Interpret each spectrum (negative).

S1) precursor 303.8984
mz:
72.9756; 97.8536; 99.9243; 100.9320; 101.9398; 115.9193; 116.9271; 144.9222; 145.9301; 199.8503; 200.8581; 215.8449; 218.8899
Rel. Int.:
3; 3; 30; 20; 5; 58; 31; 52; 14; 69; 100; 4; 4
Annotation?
Reads as inorganic or metal-containing ion. It comes off at 2391 s. CE 21.5.

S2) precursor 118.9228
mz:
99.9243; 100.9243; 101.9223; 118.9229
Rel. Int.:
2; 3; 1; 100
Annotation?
Reads as inorganic or metal-containing ion. It comes off at 2392 s. CE 21.5.

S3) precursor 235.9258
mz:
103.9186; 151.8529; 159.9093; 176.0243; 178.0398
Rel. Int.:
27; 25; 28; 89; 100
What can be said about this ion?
Reads as inorganic or metal-containing ion. A better scan would help confirm this. It comes off at 2392 s. CE 21.5.

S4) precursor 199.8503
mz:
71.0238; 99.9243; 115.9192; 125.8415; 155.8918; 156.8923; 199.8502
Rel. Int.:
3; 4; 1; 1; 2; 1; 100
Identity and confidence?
Reads as inorganic or metal-containing ion. A better scan would help confirm this. It comes off at 2392 s. CE 21.5.

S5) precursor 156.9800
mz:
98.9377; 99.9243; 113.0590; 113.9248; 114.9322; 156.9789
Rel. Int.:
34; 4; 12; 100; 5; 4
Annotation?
Reads as inorganic or metal-containing ion. It comes off at 2392 s. CE 21.5.

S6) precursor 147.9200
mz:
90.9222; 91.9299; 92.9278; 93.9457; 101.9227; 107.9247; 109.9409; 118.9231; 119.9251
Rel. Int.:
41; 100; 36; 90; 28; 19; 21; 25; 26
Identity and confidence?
Reads as inorganic or metal-containing ion. It comes off at 2393 s. CE 21.5.

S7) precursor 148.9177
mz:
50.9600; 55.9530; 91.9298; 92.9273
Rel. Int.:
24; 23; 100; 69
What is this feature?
Reads as inorganic or metal-containing ion. It comes off at 2393 s. CE 21.5.

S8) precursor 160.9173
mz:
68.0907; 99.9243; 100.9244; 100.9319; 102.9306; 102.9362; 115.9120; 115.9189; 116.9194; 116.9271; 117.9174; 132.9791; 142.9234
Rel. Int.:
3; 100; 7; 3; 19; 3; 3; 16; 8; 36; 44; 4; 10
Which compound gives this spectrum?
Reads as inorganic or metal-containing ion. The spectrum may be mixed. It comes off at 2394 s. CE 21.5.

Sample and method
Organism: Solanum lycopersicum
Acquired on: Thermo Q Exactive Plus Orbitrap
Study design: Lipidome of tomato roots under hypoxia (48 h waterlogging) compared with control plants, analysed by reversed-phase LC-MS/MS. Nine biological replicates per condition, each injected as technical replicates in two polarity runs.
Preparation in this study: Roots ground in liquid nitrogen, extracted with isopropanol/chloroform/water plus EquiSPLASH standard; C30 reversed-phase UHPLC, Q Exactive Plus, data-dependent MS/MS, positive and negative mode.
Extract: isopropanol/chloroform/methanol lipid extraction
Treatment: control (no waterlogging)
Material: roots
Method: C30 reversed phase, negative mode
Strain: Moneymaker
Study: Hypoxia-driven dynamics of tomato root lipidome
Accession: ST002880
